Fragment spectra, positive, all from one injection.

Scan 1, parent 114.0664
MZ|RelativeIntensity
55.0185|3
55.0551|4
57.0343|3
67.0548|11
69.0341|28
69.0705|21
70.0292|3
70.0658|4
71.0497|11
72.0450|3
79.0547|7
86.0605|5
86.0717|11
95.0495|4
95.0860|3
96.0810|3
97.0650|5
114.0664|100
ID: C4H8N3O+; most likely C4H7N3O as [M+H]+. No structure assigned. It comes off at 12 s.

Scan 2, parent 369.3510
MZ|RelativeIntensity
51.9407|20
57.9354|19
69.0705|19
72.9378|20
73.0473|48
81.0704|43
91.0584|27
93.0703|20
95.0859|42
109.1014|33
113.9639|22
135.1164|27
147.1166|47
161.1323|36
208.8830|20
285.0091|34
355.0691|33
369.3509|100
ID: Best ion formula, uncertain: C27H45+. It comes off at 13 s.
Possible structures (probability): 0.07 5-beta-cholestan-3-beta,6-beta-diol, CC(C)CCCC(C)C1CCC2C3CC(O)C4CC(O)CCC4(C)C3CCC12C as [M+H-2H2O]+; 0.05 Cholestan-3-One, CC(C)CCCC(C)C1CCC2C3CCC4CC(=O)CCC4(C)C3CCC12C as [M+H-H2O]+; 0.05 CC(C)CCCC(C)C1CCC2C3=C(CCC21C)C1(C)CCCCC1=CC3 as [M+H]+; 0.83 other
Peak formulas, by exact mass: 69.0705 = C5H9+; 81.0704 = C6H9+; 93.0703 = C7H9+; 95.0859 = C7H11+; 109.1014 = C8H13+; 135.1164 = C10H15+; 147.1166 = C11H15+; 161.1323 = C12H17+; 369.3509 = precursor

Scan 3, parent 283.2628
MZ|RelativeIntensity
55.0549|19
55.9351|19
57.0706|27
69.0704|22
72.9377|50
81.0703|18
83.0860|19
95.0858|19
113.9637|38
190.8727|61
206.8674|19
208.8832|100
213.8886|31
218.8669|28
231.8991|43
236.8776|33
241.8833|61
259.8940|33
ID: Likely inorganic or metal-containing ion. It comes off at 13 s.

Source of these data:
Sample origin: Mus musculus
Instrument: Q Exactive
Preparation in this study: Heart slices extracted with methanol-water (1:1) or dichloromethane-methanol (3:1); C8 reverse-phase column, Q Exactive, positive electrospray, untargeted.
Extract: dichloromethane-methanol (3:1)
Method: C8 column, positive mode, Q Exactive
Material: heart slices
Title: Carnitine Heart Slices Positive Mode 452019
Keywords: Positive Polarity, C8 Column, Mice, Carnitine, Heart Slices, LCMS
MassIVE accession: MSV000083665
